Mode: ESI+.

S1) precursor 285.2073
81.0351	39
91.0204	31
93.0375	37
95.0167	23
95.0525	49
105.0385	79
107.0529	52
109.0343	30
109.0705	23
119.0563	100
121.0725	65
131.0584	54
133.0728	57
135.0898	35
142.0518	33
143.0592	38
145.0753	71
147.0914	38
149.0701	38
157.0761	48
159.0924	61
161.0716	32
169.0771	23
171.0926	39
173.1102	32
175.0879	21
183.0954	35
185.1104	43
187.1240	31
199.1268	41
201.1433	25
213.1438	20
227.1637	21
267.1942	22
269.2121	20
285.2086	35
No annotation. Retention time: 8.1 min.

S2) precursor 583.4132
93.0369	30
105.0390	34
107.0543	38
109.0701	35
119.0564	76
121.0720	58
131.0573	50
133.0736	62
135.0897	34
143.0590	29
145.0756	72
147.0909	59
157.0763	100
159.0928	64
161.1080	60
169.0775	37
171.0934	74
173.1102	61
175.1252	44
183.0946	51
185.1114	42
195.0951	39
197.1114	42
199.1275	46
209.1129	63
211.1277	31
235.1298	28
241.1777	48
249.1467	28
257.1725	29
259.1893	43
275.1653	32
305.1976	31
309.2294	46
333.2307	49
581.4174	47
Small ions: 145.0756 C9H9N2+. Retention time: 8.2 min.

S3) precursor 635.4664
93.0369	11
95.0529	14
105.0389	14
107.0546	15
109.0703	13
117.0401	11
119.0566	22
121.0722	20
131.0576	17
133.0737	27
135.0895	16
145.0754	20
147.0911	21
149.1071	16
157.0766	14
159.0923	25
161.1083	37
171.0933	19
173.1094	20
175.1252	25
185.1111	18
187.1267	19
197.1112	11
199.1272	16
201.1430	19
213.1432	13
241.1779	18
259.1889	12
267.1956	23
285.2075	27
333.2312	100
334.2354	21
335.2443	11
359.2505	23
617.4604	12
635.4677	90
Small ions: 149.1071 C9H13N2+. Retention time: 8.2 min.

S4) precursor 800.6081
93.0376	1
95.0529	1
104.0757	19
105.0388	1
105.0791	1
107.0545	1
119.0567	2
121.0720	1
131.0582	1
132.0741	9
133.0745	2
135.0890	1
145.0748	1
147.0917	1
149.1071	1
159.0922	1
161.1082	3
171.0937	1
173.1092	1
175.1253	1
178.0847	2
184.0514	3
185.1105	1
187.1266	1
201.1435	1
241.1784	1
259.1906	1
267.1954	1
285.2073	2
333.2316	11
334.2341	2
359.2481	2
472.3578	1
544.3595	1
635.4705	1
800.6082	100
Not annotated. Retention time: 8.2 min.

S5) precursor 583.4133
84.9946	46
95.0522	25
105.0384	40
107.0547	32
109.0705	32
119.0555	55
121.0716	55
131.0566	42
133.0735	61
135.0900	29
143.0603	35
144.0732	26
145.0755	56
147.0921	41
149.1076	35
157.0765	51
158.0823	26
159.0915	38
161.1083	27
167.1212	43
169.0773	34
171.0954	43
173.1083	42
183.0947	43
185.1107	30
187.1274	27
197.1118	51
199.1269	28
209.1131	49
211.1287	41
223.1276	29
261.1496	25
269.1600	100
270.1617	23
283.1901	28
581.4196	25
Small ions: 149.1076 C9H13N2+, 145.0755 C9H9N2+. Retention time: 8.3 min.

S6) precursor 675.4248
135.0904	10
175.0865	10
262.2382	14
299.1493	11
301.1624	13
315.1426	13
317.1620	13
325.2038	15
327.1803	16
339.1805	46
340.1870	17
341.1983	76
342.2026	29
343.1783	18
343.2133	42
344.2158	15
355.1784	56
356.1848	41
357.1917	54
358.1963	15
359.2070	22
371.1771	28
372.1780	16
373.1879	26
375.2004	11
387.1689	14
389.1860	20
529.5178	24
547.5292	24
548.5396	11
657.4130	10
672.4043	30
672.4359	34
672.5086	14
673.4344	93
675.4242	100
Mass differences fit H2O to 657.4130. Retention time: 8.3 min.

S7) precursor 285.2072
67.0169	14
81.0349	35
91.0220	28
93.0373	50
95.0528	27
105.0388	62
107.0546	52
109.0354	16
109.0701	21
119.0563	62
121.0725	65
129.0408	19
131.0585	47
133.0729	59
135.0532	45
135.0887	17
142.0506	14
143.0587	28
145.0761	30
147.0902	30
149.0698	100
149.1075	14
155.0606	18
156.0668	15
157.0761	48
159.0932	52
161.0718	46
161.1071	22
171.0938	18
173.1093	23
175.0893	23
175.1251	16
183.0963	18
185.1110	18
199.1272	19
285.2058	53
Small ions: 161.1071 C10H13N2+, 149.1075 C9H13N2+, 145.0761 C9H9N2+. Retention time: 8.3 min.

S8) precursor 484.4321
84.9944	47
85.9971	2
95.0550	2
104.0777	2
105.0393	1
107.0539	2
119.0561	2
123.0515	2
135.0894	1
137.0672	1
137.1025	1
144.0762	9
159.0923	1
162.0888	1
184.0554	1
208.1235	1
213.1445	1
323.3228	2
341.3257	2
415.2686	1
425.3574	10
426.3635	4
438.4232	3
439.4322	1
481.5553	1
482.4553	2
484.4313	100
Mass differences fit C3H9N to 425.3574. Small ions: 144.0762 C5H10N3O2+. Retention time: 8.3 min.

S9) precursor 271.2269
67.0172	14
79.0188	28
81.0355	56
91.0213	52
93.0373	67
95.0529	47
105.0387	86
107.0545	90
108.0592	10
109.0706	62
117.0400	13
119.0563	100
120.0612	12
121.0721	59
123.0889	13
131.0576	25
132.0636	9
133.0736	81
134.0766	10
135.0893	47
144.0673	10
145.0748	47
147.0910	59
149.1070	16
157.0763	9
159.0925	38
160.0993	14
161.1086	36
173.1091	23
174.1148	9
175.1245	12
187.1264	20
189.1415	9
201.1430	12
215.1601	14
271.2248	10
No annotation. Retention time: 8.3 min.

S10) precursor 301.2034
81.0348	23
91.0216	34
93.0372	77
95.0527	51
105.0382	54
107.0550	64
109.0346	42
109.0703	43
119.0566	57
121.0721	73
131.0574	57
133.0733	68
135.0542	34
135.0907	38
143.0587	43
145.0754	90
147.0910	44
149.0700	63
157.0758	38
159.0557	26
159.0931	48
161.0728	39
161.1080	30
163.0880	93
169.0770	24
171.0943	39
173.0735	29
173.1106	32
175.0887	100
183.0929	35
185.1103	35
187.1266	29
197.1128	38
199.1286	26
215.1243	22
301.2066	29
Unassigned. Retention time: 8.5 min.

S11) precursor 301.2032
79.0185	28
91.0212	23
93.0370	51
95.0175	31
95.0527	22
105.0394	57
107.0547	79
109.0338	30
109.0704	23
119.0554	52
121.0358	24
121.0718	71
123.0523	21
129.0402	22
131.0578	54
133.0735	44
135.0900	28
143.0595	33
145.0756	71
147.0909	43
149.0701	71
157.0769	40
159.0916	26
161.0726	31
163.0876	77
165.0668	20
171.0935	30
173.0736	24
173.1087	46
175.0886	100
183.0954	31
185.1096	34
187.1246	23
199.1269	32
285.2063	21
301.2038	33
Small ions: 145.0756 C9H9N2+. Retention time: 8.5 min.

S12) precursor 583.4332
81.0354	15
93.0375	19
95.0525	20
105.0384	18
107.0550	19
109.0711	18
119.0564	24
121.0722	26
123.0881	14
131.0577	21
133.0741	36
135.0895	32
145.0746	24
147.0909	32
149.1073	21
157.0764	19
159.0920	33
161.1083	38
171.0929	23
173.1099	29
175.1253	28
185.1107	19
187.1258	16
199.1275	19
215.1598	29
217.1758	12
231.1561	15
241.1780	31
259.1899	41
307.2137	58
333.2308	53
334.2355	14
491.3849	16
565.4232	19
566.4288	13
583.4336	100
Small ions: 149.1073 C9H13N2+. Retention time: 8.5 min.

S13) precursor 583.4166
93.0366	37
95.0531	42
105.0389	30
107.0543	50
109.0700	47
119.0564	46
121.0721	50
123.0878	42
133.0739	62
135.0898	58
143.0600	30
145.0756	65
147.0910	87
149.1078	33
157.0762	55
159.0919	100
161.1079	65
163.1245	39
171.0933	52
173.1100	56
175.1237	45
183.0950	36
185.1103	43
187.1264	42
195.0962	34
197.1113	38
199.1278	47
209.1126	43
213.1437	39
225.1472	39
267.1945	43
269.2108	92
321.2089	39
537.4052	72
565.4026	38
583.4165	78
Small ions: 161.1079 C10H13N2+, 149.1078 C9H13N2+, 145.0756 C9H9N2+. Retention time: 8.6 min.

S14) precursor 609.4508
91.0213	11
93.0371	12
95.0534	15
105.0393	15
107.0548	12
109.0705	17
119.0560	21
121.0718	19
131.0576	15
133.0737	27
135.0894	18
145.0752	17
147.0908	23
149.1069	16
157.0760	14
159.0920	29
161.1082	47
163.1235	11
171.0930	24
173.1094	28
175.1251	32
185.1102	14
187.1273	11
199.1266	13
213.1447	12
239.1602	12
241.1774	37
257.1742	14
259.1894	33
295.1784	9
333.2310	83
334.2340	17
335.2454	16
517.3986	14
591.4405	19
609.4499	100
Mass differences fit H2O to 591.4405. Small ions: 163.1235 C10H15N2+, 149.1069 C9H13N2+. Retention time: 8.7 min.

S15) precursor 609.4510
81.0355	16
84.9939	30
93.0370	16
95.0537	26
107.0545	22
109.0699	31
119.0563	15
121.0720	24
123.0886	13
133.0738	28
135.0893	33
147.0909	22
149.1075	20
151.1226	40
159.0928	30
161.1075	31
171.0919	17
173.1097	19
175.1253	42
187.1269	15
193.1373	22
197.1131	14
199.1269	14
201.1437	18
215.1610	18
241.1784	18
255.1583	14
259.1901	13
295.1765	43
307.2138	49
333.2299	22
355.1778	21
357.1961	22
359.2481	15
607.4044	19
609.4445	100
Small ions: 161.1075 C10H13N2+, 151.1226 C9H15N2+, 149.1075 C9H13N2+. Retention time: 8.7 min.

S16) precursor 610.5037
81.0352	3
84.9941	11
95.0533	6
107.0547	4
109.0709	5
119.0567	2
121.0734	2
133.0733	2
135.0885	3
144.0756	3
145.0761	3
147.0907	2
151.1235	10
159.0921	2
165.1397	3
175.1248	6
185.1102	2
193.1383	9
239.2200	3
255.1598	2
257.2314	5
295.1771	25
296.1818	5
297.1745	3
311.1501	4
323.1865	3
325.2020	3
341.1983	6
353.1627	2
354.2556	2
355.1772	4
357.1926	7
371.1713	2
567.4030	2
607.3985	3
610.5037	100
Small ions: 151.1235 C9H15N2+, 145.0761 C9H9N2+. Retention time: 8.8 min.

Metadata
Source: Sarcophyton glaucum
Instrument: maXis
Sample metadata: method: C18 reverse phase, ESI positive, maXis; setting: Short Drop-Off; material: soft coral crude extract; latitude and longitude as deposited: 7.27 N, 134.53 E; extract: dichloromethane-methanol (1:1); strain: S. glaucum clade D
Data set: Sarcophyton coral samples from Palau
